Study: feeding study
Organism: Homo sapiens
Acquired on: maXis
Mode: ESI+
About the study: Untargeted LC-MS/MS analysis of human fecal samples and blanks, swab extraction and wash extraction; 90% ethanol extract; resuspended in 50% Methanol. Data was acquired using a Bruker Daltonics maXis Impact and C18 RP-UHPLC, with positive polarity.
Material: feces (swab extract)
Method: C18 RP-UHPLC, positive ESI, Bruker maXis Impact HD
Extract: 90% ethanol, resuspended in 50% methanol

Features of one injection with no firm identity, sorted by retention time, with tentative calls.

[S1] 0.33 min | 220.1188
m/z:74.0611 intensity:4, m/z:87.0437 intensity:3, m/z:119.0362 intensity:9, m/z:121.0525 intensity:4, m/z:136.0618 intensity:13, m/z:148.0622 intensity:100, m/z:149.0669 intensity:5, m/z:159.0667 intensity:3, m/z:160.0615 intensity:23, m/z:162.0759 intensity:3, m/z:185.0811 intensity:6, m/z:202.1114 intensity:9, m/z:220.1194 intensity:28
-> [M+H]+ of C10H13N5O; best candidate, uncertain: Zeatin, CC(=CCNc1nc[nH]c2ncnc1-2)CO. Class: Imidazopyrimidines. (p = 0.56).
Chance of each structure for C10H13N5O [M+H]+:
- Zeatin, CC(=CCNc1nc[nH]c2ncnc1-2)CO, p=56%
- 3-ethyl-1-(7H-purin-6-yl)azetidin-3-ol, CCC1(O)CN(c2ncnc3nc[nH]c23)C1, p=9%
- not listed, p=35%

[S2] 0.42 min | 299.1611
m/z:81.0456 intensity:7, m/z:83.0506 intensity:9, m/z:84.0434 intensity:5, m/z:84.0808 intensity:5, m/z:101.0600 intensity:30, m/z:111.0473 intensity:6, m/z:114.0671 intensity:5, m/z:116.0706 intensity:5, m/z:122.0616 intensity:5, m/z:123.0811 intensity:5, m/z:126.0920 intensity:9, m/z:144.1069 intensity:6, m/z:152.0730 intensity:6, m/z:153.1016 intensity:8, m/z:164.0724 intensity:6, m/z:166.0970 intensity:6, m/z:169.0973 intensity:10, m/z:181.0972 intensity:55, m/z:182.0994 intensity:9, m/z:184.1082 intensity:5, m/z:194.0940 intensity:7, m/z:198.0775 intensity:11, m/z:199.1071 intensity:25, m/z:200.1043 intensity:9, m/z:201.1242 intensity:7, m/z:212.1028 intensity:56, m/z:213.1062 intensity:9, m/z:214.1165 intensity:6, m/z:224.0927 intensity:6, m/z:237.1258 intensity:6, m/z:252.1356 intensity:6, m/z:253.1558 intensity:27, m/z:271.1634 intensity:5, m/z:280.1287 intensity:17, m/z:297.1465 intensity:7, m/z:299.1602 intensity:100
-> Neutral losses: CH2O2 to 253.1558, C6H10O4 to 153.1016. Best ion formula, uncertain: C12H24N2NaO5+. This ion alone may not settle the call. (p = 0.51)

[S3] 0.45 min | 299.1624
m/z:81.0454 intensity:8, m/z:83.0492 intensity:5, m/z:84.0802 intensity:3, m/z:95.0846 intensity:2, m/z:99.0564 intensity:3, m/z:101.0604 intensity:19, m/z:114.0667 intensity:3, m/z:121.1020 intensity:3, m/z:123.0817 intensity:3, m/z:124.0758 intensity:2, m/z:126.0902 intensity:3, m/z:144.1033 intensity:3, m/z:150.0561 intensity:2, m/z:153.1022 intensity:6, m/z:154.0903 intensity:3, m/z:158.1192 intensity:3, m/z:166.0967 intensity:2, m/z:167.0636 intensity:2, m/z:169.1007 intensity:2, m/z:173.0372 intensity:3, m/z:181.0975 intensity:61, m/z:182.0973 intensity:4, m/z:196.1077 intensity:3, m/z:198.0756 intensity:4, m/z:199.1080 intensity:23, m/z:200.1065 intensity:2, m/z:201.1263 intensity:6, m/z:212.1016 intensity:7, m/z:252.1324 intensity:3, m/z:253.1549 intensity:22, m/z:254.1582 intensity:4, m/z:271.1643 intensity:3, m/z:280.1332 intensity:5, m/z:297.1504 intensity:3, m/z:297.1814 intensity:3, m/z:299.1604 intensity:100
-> Neutral losses: CH2O2 to 253.1549, C6H10O4 to 153.1022. By mass alone: 81.0454 C4H5N2+. Formula candidates: C14H23N2O5+ 0.23.

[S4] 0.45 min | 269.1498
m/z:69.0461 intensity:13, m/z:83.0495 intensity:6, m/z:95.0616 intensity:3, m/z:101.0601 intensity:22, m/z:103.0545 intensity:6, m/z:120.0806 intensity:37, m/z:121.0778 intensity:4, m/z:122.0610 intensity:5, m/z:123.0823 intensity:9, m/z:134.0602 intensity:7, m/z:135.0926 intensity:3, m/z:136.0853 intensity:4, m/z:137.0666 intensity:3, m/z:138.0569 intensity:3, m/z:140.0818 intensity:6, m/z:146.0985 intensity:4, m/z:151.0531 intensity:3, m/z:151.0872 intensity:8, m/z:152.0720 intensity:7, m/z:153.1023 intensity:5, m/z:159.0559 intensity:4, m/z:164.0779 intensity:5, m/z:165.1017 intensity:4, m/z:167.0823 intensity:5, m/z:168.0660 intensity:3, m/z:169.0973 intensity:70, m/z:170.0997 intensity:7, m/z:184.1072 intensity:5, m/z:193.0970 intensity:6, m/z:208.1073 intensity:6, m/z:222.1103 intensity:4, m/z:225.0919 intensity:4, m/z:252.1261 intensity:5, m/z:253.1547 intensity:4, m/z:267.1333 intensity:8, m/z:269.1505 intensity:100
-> Best ion formula, uncertain: C13H21N2O4+. A better scan would help confirm this. (p = 0.79).
Chance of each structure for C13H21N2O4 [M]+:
- O=C(O)CCCCn1cc[n+](CCCCC(=O)O)c1 (in silico), p=10%
- not listed, p=90%

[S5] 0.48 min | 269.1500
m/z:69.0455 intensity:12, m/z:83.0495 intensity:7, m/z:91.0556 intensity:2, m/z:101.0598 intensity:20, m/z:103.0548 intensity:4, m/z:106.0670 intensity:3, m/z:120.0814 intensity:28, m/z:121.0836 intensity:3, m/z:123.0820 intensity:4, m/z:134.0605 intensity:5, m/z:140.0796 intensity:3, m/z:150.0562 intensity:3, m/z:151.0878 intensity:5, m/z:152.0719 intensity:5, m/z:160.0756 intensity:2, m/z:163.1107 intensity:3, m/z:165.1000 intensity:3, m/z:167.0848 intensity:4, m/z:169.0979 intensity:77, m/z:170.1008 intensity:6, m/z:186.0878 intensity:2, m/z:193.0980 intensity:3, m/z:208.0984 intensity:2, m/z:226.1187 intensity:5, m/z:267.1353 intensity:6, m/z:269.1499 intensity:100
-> Best ion formula, uncertain: C13H21N2O4+. (p = 0.81).
Chance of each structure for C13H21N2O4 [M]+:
- O=C(O)CCCCn1cc[n+](CCCCC(=O)O)c1 (in silico), p=14%
- not listed, p=86%

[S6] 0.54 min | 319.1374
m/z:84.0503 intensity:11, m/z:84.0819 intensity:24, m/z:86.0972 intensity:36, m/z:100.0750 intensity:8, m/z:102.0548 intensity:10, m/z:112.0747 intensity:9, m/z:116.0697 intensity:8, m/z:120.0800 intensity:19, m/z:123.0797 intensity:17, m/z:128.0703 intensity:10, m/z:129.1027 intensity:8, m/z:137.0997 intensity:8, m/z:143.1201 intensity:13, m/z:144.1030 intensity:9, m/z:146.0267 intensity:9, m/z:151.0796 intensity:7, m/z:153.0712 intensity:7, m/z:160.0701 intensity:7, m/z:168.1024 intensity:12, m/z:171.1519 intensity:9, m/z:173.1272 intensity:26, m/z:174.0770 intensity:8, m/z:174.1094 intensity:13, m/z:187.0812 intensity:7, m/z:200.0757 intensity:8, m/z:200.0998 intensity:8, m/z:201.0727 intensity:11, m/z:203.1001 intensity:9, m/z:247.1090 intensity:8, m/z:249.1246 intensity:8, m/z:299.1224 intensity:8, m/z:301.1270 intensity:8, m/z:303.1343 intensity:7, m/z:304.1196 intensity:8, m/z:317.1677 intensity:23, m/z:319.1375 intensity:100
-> Neutral losses: H2O to 301.1270. By mass alone: 116.0697 C5H10NO2+, 102.0548 C4H8NO2+, 86.0972 C5H12N+, 84.0819 C5H10N+. Commonly read as 86.0972 (leucine or isoleucine immonium), 84.0819 (lysine or pipecolate immonium), though other structures fit.

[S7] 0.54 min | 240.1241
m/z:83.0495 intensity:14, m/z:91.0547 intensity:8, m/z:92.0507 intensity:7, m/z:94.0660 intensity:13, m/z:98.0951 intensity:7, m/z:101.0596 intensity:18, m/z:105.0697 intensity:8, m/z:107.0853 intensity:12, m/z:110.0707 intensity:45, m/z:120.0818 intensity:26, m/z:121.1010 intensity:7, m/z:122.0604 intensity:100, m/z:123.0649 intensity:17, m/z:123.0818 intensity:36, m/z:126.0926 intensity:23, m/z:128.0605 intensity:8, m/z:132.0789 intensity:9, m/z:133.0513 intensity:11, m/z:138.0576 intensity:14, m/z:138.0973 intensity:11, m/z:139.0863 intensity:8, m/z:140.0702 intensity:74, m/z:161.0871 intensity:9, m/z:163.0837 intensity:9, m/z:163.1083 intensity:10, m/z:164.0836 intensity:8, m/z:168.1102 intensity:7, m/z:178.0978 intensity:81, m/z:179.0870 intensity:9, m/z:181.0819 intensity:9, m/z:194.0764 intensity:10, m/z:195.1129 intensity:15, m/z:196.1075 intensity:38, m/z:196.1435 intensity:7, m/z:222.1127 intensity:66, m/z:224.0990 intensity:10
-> Neutral losses: H2O to 222.1127, C6H10O4 to 94.0660. Best ion formula, uncertain: C12H18NO4+. A better scan would help confirm this. (p = 0.74)

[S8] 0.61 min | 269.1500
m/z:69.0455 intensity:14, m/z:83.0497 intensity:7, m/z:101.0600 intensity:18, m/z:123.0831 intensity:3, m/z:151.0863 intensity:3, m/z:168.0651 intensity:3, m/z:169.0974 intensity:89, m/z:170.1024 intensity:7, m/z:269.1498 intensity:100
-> Best ion formula, uncertain: C13H21N2O4+. (p = 0.81).
Chance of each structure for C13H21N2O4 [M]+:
- O=C(O)CCCCn1cc[n+](CCCCC(=O)O)c1 (in silico), p=14%
- not listed, p=86%

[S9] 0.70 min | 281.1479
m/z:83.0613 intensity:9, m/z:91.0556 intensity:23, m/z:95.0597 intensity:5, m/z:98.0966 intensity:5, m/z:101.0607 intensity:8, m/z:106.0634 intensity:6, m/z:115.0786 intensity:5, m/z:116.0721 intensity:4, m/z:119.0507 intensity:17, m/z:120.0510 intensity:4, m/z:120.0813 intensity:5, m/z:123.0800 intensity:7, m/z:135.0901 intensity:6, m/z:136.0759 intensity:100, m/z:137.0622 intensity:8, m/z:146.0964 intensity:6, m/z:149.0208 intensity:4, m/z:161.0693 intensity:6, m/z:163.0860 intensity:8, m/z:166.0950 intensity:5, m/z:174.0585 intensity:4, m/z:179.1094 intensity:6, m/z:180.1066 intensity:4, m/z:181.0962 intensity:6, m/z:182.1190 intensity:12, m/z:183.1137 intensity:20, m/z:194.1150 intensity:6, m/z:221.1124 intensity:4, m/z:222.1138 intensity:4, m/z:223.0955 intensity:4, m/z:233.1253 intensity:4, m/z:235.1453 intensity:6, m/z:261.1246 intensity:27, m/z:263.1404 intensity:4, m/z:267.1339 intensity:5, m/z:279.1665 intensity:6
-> Ion C14H21N2O4+, likely [M+H]+ of C14H20N2O4; structure open. (p = 0.70)

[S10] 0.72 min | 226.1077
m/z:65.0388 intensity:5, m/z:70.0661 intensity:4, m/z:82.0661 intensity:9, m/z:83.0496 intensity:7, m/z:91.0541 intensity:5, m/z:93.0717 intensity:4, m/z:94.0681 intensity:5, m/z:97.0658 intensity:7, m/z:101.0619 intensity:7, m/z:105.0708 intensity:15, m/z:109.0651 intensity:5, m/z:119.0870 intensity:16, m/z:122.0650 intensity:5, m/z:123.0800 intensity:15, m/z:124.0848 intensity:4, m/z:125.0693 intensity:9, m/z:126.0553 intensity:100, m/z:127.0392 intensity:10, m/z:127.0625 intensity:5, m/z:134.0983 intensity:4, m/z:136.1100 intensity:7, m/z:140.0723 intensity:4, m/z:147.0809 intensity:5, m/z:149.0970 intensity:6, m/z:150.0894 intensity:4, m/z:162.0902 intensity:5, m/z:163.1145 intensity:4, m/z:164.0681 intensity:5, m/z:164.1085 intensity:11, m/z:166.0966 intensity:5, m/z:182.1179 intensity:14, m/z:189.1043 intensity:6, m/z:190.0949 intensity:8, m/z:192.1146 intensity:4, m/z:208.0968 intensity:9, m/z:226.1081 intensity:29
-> Neutral losses: CO2 to 182.1179. Best ion formula, uncertain: C11H16NO4+. (p = 0.70)

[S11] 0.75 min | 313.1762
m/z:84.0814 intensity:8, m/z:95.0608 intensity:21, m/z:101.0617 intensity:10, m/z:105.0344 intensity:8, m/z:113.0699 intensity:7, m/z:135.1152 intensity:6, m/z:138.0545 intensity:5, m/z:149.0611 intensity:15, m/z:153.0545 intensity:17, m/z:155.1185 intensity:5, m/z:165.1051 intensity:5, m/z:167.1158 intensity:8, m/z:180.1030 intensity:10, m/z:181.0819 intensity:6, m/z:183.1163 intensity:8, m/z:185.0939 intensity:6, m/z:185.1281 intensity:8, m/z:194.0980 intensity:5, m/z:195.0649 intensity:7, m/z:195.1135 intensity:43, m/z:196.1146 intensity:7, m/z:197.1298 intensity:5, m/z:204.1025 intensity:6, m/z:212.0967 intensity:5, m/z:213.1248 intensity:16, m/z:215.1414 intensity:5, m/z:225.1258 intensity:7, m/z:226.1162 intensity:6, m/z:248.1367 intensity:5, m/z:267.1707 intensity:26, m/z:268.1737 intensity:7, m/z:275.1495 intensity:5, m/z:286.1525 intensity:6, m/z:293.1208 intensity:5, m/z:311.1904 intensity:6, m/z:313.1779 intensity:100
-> Neutral losses: CH2O2 to 267.1707. Formula candidates: C15H25N2O5+ 0.86. Top candidate: [M+H]+ of C15H24N2O5. If C15H25N2O5+: assigned ions: 267.1707 C14H23N2O3+, 195.1135 C10H15N2O2+, 95.0608 C5H7N2+.

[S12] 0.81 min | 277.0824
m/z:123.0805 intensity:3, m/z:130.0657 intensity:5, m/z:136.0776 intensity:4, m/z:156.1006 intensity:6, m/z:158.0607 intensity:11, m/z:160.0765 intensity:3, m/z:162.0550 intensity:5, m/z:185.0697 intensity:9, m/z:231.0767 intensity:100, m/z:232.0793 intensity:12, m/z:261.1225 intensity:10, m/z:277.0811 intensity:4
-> Neutral losses: CH2O2 to 231.0767. Main product ions: 231.0767 C12H11N2O3+, 185.0697 C11H9N2O+, 158.0607 C10H8NO+. Ion C13H13N2O5+, likely [M+H]+ of C13H12N2O5; structure open. (p = 0.87)

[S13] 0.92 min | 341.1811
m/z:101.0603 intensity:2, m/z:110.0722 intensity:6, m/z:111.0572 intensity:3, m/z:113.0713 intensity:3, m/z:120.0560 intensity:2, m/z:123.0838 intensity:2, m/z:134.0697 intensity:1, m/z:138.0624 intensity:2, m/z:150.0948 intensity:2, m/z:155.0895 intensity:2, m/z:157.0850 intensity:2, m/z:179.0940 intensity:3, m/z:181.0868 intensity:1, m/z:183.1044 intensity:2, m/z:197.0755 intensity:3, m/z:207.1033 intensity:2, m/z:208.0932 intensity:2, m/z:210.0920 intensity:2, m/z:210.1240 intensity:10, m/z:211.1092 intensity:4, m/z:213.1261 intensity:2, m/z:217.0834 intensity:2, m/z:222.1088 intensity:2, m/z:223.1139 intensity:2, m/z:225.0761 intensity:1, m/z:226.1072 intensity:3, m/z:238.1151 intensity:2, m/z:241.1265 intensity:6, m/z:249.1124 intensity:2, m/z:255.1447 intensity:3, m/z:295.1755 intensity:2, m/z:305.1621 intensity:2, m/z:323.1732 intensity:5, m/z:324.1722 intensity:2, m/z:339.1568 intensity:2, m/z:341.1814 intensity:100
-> Neutral losses: 2 H2O to 305.1621, CH2O2 to 295.1755. By mass alone: 113.0713 C5H9N2O+.

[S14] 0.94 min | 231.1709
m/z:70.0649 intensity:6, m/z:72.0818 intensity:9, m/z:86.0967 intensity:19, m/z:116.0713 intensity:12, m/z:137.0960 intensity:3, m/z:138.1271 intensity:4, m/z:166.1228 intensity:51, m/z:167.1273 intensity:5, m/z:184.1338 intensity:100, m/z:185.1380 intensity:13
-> Ion C11H23N2O3+, likely [M+H]+ of C11H22N2O3; structure open. Class: Carboxylic acids and derivatives. A better scan would help confirm this. (p = 0.92)

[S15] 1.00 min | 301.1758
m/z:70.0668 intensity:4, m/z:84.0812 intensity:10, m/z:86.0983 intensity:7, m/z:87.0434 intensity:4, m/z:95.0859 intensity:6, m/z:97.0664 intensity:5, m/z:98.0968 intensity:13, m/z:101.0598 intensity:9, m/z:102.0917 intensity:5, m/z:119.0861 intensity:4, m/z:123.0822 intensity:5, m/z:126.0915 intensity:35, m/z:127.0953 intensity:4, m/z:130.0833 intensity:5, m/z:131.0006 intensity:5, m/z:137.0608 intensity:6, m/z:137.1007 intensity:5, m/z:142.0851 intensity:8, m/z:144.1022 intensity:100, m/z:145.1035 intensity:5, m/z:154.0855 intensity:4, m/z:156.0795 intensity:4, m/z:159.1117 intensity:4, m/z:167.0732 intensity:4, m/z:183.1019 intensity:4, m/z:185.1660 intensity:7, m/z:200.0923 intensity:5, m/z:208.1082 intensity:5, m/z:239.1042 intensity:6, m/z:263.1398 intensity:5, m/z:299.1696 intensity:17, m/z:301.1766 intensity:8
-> Neutral losses: C8H13NO5 to 98.0968. Best ion formula, uncertain: C14H25N2O5+. (p = 0.55)

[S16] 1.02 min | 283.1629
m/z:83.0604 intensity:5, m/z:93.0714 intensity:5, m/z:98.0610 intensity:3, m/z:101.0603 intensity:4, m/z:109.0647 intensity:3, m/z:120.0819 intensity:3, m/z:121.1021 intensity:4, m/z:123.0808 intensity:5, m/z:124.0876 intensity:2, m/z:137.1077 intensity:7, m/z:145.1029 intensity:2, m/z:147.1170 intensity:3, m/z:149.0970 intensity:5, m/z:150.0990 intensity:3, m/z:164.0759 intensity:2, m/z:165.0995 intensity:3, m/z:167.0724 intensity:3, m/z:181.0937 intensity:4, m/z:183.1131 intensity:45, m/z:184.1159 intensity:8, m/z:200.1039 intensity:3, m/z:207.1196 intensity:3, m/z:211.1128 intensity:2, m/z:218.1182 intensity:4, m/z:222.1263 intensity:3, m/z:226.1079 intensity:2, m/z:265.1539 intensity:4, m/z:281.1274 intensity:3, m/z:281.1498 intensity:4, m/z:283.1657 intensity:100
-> By mass alone: 137.1077 C8H13N2+. Formula candidates: C14H23N2O4+ 0.57. Top candidate: [M+H]+ of C14H22N2O4.
